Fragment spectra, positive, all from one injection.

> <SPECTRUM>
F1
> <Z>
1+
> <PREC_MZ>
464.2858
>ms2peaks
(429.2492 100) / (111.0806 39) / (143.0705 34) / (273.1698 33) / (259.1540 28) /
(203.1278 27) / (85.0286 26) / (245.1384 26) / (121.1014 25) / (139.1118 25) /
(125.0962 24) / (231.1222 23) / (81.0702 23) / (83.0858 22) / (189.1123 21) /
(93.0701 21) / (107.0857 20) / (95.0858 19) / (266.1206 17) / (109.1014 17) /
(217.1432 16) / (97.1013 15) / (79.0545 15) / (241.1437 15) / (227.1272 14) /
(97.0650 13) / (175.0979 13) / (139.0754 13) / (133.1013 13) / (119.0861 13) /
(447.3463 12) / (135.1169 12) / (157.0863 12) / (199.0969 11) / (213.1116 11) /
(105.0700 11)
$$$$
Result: Best ion formula, uncertain: C22H42NO9+. Eluted at 9.9 min.
Peak formulas, by exact mass: 79.0545 C6H7+; 81.0702 C6H9+; 83.0858 C6H11+; 85.0286 C4H5O2+; 93.0701 C7H9+; 95.0858 C7H11+; 97.0650 C6H9O+; 97.1013 C7H13+; 105.0700 C8H9+; 107.0857 C8H11+; 109.1014 C8H13+; 111.0806 C7H11O+; 119.0861 C9H11+; 121.1014 C9H13+; 125.0962 C8H13O+; 133.1013 C10H13+; 135.1169 C10H15+; 139.0754 C8H11O2+; 139.1118 C9H15O+; 143.0705 C7H11O3+; 157.0863 C8H13O3+; 189.1123 C9H17O4+; 199.0969 C10H15O4+; 203.1278 C10H19O4+; 213.1116 C11H17O4+; 217.1432 C11H21O4+; 227.1272 C12H19O4+; 231.1222 C11H19O5+; 241.1437 C13H21O4+; 245.1384 C12H21O5+; 259.1540 C13H23O5+; 273.1698 C14H25O5+; 429.2492 C22H37O8+ (loss of H2O + NH3)

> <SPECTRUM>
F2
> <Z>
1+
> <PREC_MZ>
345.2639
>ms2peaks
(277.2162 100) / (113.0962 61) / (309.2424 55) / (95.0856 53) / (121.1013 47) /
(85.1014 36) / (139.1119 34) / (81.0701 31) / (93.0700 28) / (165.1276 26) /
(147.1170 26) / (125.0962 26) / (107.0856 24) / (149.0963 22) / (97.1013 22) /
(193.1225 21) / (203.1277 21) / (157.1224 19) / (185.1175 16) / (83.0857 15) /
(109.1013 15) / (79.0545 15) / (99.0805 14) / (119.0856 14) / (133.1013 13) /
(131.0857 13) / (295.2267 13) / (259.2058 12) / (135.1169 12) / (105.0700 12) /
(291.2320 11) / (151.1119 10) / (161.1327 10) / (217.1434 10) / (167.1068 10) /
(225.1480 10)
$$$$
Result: Tentatively the lipid FA 18:1;O3 methyl ester (C19H36O5, [M+H]+). Confidence 0.54. Eluted at 9.9 min.
Peak formulas, by exact mass: 79.0545 C6H7+; 81.0701 C6H9+; 83.0857 C6H11+; 85.1014 C6H13+; 93.0700 C7H9+; 95.0856 C7H11+; 97.1013 C7H13+; 99.0805 C6H11O+; 105.0700 C8H9+; 107.0856 C8H11+; 109.1013 C8H13+; 113.0962 C7H13O+; 119.0856 C9H11+; 121.1013 C9H13+; 125.0962 C8H13O+; 131.0857 C10H11+; 133.1013 C10H13+; 135.1169 C10H15+; 139.1119 C9H15O+; 147.1170 C11H15+; 149.0963 C10H13O+; 151.1119 C10H15O+; 157.1224 C9H17O2+; 161.1327 C12H17+; 165.1276 C11H17O+; 167.1068 C10H15O2+; 185.1175 C10H17O3+; 203.1277 C10H19O4+; 217.1434 C11H21O4+; 259.2058 C18H27O+ (loss of CH10O4); 277.2162 C18H29O2+ (loss of CH8O3); 291.2320 C19H31O2+ (loss of 3 H2O); 295.2267 C18H31O3+ (loss of CH6O2); 309.2424 C19H33O3+ (loss of 2 H2O)

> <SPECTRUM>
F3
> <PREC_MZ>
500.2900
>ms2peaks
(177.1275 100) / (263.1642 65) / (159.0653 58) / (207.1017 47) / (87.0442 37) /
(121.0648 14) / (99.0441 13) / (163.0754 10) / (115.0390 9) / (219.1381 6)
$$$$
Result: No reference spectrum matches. No formula scored well. Low-mass fragments fit 159.0653 C7H11O4+, 121.0648 C8H9O+, 115.0390 C5H7O3+, 99.0441 C5H7O2+, 87.0442 C4H7O2+. Eluted at 9.9 min.

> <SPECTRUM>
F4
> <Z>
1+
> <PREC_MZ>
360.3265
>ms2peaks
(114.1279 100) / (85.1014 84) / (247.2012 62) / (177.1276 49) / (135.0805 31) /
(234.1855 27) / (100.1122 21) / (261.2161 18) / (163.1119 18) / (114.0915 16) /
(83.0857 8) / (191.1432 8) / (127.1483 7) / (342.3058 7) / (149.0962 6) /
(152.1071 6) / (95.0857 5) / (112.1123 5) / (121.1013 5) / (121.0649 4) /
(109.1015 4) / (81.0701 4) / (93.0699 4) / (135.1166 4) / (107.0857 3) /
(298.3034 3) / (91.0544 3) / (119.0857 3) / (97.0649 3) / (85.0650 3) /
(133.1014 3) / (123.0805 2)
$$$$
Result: Ion C24H42NO+, likely [M+H]+ of C24H41NO; structure open. Confidence 0.72. Eluted at 9.9 min.
Peak formulas, by exact mass: 83.0857 C6H11+; 85.1014 C6H13+; 95.0857 C7H11+; 100.1122 C6H14N+; 112.1123 C7H14N+; 114.0915 C6H12NO+; 114.1279 C7H16N+; 121.0649 C8H9O+; 121.1013 C9H13+; 127.1483 C9H19+; 135.0805 C9H11O+; 149.0962 C10H13O+; 152.1071 C9H14NO+; 163.1119 C11H15O+; 177.1276 C12H17O+; 191.1432 C13H19O+; 234.1855 C15H24NO+

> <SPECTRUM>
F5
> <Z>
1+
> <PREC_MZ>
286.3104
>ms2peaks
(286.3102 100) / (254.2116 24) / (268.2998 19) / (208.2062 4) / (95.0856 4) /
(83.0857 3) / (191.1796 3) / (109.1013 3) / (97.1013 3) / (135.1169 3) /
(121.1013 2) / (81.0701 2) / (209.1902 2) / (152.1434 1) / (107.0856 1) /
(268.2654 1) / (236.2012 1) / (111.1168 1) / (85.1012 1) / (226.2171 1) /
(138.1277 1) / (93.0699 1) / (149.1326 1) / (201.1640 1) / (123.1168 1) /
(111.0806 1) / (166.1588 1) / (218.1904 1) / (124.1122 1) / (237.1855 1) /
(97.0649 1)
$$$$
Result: Ion C18H40NO+, likely [M+H]+ of C18H39NO; structure open. Eluted at 9.9 min.

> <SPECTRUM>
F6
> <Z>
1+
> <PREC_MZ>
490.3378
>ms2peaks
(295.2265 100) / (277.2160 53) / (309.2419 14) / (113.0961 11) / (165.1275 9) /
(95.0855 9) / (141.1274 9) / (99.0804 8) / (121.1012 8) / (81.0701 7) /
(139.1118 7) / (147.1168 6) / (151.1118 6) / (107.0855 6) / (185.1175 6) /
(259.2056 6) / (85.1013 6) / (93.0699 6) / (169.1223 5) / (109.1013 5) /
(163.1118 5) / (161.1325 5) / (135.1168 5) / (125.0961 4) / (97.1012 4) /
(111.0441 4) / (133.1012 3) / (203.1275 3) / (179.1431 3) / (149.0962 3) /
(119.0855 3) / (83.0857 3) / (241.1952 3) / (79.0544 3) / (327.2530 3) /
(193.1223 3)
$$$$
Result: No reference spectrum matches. Tentative formulas, best first: C25H48NO8+ 0.69. If C25H48NO8+: peaks explained: 309.2419 C19H33O3+, 295.2265 C18H31O3+, 259.2056 C18H27O+, 185.1175 C10H17O3+, 169.1223 C10H17O2+, 165.1275 C11H17O+, 163.1118 C11H15O+, 161.1325 C12H17+, 151.1118 C10H15O+, 147.1168 C11H15+, 141.1274 C9H17O+, 139.1118 C9H15O+, 135.1168 C10H15+, 125.0961 C8H13O+, 121.1012 C9H13+, 113.0961 C7H13O+, 109.1013 C8H13+, 107.0855 C8H11+, 99.0804 C6H11O+, 95.0855 C7H11+, 93.0699 C7H9+, 85.1013 C6H13+, 81.0701 C6H9+. Eluted at 10.0 min.

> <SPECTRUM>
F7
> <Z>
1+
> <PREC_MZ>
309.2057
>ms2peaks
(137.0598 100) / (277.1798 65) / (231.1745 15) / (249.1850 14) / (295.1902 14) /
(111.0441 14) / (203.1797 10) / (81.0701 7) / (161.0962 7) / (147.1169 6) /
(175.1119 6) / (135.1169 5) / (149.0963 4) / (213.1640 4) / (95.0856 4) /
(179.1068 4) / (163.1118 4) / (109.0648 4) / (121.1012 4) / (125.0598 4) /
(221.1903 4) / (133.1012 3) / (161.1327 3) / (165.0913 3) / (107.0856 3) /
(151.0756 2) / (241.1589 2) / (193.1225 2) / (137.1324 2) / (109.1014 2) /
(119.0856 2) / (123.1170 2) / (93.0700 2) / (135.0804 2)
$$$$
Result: Ion C18H29O4+, likely [M+H]+ of C18H28O4; structure open. Confidence 0.80. Eluted at 10.0 min.
Peak formulas, by exact mass: 81.0701 C6H9+; 111.0441 C6H7O2+; 135.1169 C10H15+; 137.0598 C8H9O2+; 147.1169 C11H15+; 149.0963 C10H13O+; 161.0962 C11H13O+; 175.1119 C12H15O+; 203.1797 C15H23+; 213.1640 C16H21+ (loss of C2H8O4); 231.1745 C16H23O+ (loss of C2H6O3); 249.1850 C16H25O2+ (loss of C2H4O2); 277.1798 C17H25O3+ (loss of CH4O); 295.1902 C17H27O4+ (loss of CH2)

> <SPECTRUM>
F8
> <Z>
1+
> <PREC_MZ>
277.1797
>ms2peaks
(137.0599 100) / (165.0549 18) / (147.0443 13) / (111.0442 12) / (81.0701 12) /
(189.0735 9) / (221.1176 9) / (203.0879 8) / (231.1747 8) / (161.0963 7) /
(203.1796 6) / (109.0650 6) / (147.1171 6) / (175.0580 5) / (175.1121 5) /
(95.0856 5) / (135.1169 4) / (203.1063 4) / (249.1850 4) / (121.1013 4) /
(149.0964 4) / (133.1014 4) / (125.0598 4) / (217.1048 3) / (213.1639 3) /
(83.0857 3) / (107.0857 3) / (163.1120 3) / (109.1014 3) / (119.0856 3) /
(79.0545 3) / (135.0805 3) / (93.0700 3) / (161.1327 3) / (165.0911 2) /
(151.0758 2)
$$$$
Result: Ion C17H25O3+, likely [M+H]+ of C17H24O3; structure open. Confidence 0.79. Eluted at 10.0 min.
Peak formulas, by exact mass: 81.0701 C6H9+; 95.0856 C7H11+; 109.0650 C7H9O+; 111.0442 C6H7O2+; 121.1013 C9H13+; 135.1169 C10H15+; 137.0599 C8H9O2+; 147.0443 C9H7O2+; 147.1171 C11H15+; 161.0963 C11H13O+; 165.0549 C9H9O3+; 175.1121 C12H15O+; 203.1063 C13H15O2+ (loss of C4H10O); 203.1796 C15H23+ (loss of C2H2O3); 221.1176 C13H17O3+ (loss of C4H8); 231.1747 C16H23O+ (loss of CH2O2); 249.1850 C16H25O2+ (loss of CO)

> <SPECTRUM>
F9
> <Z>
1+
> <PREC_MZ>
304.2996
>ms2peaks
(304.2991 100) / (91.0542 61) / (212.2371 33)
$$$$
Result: Benzododecinium, CCCCCCCCCCCC[N+](C)(C)Cc1ccccc1 or a close isomer (C21H38N, [M]+). Confidence 0.97. Eluted at 10.0 min.
Structure candidates for C21H38N [M]+, most likely first: 97% Benzododecinium, CCCCCCCCCCCC[N+](C)(C)Cc1ccccc1; 3% not listed
Peak formulas, by exact mass: 91.0542 C7H7+; 212.2371 C14H30N+ (loss of C7H8); 304.2991 C21H38N+ precursor

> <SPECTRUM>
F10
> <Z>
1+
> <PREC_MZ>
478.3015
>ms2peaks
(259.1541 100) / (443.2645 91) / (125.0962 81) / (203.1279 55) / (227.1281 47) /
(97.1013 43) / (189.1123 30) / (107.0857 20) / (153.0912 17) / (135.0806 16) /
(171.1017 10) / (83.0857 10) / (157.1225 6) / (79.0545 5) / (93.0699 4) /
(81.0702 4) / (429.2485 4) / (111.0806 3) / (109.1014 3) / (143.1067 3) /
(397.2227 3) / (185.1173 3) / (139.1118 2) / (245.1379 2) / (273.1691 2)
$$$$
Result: Best ion formula, uncertain: C23H44NO9+. Eluted at 10.0 min.
Peak formulas, by exact mass: 79.0545 C6H7+; 81.0702 C6H9+; 83.0857 C6H11+; 93.0699 C7H9+; 97.1013 C7H13+; 107.0857 C8H11+; 125.0962 C8H13O+; 135.0806 C9H11O+; 153.0912 C9H13O2+; 157.1225 C9H17O2+; 171.1017 C9H15O3+; 189.1123 C9H17O4+; 203.1279 C10H19O4+; 227.1281 C12H19O4+; 259.1541 C13H23O5+; 443.2645 C23H39O8+ (loss of H2O + NH3)

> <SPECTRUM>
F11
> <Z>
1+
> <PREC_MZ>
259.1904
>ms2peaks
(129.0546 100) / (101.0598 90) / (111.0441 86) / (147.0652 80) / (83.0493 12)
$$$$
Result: Likely Mono(2-ethylhexyl) adipate, CCCCC(CC)COC(=O)CCCCC(=O)O or a close isomer (C14H26O4, [M+H]+). Confidence 0.82. Eluted at 10.1 min.
Structure candidates for C14H26O4 [M+H]+, most likely first: 20% Mono(2-ethylhexyl) adipate, CCCCC(CC)COC(=O)CCCCC(=O)O; 4% Diisobutyl adipate, CC(C)COC(=O)CCCCC(=O)OCC(C)C; 76% not listed
Peak formulas, by exact mass: 83.0493 C5H7O+; 101.0598 C5H9O2+; 111.0441 C6H7O2+; 129.0546 C6H9O3+; 147.0652 C6H11O4+

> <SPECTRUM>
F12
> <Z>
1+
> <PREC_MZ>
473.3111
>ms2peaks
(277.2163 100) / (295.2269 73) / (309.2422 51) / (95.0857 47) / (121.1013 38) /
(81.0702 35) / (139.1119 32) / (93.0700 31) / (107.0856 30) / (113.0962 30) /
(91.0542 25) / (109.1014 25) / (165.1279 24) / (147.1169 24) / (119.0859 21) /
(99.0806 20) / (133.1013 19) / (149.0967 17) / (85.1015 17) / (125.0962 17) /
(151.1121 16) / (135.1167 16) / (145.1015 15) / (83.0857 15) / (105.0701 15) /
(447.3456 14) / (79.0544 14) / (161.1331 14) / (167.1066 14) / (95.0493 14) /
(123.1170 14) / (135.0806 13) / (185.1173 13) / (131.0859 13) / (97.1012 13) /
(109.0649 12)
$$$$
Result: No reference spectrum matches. Tentative formulas, best first: C25H45O8+ 0.88. If right, neutral C25H44O8, [M+H]+. If C25H45O8+: peaks explained: 309.2422 C19H33O3+, 295.2269 C18H31O3+, 277.2163 C18H29O2+, 185.1173 C10H17O3+, 167.1066 C10H15O2+, 165.1279 C11H17O+, 161.1331 C12H17+, 151.1121 C10H15O+, 149.0967 C10H13O+, 147.1169 C11H15+, 145.1015 C11H13+, 139.1119 C9H15O+, 135.1167 C10H15+, 135.0806 C9H11O+, 133.1013 C10H13+, 131.0859 C10H11+, 125.0962 C8H13O+, 123.1170 C9H15+, 121.1013 C9H13+, 119.0859 C9H11+, 113.0962 C7H13O+, 109.1014 C8H13+, 109.0649 C7H9O+, 107.0856 C8H11+, 105.0701 C8H9+, 99.0806 C6H11O+, 97.1012 C7H13+, 95.0857 C7H11+, 95.0493 C6H7O+, 93.0700 C7H9+, 91.0542 C7H7+, 85.1015 C6H13+, 83.0857 C6H11+, 81.0702 C6H9+, 79.0544 C6H7+. Eluted at 10.1 min.

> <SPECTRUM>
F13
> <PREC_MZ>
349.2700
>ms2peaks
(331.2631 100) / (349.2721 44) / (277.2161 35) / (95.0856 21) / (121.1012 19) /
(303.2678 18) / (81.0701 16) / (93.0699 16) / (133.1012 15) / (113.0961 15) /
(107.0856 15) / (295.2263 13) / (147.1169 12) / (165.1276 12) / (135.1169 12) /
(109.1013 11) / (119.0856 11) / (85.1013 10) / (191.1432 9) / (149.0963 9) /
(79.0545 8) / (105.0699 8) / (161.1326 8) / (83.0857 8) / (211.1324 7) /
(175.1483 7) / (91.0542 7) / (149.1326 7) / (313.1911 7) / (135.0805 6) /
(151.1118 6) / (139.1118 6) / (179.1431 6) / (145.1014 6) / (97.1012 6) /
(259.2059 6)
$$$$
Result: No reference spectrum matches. No formula scored well. Low-mass fragments fit 149.1326 C11H17+, 149.0963 C10H13O+, 147.1169 C11H15+, 145.1014 C11H13+, 139.1118 C9H15O+, 135.1169 C10H15+, 135.0805 C9H11O+, 133.1012 C10H13+, 121.1012 C9H13+, 119.0856 C9H11+, 113.0961 C7H13O+, 109.1013 C8H13+, 107.0856 C8H11+, 105.0699 C8H9+, 97.1012 C7H13+, 95.0856 C7H11+, 93.0699 C7H9+, 91.0542 C7H7+, 85.1013 C6H13+, 83.0857 C6H11+, 81.0701 C6H9+, 79.0545 C6H7+. Eluted at 10.1 min.

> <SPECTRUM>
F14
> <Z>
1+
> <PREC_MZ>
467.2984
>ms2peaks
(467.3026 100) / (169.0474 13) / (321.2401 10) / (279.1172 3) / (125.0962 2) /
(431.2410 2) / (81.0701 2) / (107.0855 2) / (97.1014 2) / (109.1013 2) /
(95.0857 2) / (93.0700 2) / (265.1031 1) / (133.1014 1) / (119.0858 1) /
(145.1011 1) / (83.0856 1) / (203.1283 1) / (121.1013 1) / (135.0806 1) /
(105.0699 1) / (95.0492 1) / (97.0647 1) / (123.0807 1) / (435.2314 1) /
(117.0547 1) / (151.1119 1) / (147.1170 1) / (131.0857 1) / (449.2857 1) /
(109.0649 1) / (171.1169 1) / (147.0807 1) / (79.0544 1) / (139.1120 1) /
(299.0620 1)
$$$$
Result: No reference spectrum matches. Tentative formulas, best first: C24H44NaO7+ 0.50. Mass differences fit C6H10O4 to 321.2401. Low-mass fragments fit 171.1169 C13H15+, 151.1119 C10H15O+, 147.1170 C11H15+, 145.1011 C11H13+, 139.1120 C9H15O+, 135.0806 C9H11O+, 133.1014 C10H13+, 131.0857 C10H11+, 125.0962 C8H13O+, 123.0807 C8H11O+, 121.1013 C9H13+, 119.0858 C9H11+, 117.0547 C5H9O3+, 109.1013 C8H13+, 109.0649 C7H9O+, 107.0855 C8H11+, 105.0699 C8H9+, 97.1014 C7H13+, 97.0647 C6H9O+, 95.0857 C7H11+, 95.0492 C6H7O+, 93.0700 C7H9+, 83.0856 C6H11+, 81.0701 C6H9+, 79.0544 C6H7+. Eluted at 10.2 min.

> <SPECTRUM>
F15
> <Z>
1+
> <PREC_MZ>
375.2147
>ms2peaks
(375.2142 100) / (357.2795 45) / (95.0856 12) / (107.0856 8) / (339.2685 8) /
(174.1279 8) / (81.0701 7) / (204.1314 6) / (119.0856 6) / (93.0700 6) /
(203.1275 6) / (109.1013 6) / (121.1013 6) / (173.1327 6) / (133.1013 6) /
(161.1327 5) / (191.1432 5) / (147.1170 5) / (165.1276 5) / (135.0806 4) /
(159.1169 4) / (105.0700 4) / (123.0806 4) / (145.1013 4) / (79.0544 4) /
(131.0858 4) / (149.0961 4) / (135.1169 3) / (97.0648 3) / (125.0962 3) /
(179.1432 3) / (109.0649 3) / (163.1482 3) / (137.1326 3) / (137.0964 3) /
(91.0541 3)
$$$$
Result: Best ion formula, uncertain: C20H32NaO5+. This scan alone may not settle the call. Confidence 0.83. Eluted at 10.2 min.
Peak formulas, by exact mass: 79.0544 C6H7+; 81.0701 C6H9+; 91.0541 C7H7+; 93.0700 C7H9+; 95.0856 C7H11+; 97.0648 C6H9O+; 105.0700 C8H9+; 107.0856 C8H11+; 109.0649 C7H9O+; 109.1013 C8H13+; 119.0856 C9H11+; 121.1013 C9H13+; 123.0806 C8H11O+; 125.0962 C8H13O+; 131.0858 C10H11+; 133.1013 C10H13+; 135.0806 C9H11O+; 135.1169 C10H15+; 137.0964 C9H13O+; 137.1326 C10H17+; 145.1013 C11H13+; 147.1170 C11H15+; 149.0961 C10H13O+; 159.1169 C12H15+; 161.1327 C12H17+; 163.1482 C12H19+; 165.1276 C11H17O+; 173.1327 C13H17+; 179.1432 C12H19O+; 191.1432 C13H19O+; 203.1275 C10H19O4+; 375.2142 C20H32NaO5+ precursor

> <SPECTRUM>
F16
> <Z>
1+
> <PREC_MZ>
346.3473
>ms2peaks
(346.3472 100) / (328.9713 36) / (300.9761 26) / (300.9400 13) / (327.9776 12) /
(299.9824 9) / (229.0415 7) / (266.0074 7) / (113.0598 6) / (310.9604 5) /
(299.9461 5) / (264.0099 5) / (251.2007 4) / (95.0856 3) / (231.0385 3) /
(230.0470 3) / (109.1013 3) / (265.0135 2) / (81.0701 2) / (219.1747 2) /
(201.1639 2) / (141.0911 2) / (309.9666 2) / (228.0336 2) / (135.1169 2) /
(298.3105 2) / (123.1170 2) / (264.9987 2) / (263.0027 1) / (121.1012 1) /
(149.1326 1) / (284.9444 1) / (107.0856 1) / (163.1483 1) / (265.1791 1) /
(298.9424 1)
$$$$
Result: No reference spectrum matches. No formula scored well. Low-mass fragments fit 141.0911 C8H13O2+, 135.1169 C10H15+, 113.0598 C6H9O2+, 109.1013 C8H13+, 95.0856 C7H11+, 81.0701 C6H9+. Eluted at 10.3 min.

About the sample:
Source given for the study: environmental samples
Mass spectrometer: Q Exactive
Run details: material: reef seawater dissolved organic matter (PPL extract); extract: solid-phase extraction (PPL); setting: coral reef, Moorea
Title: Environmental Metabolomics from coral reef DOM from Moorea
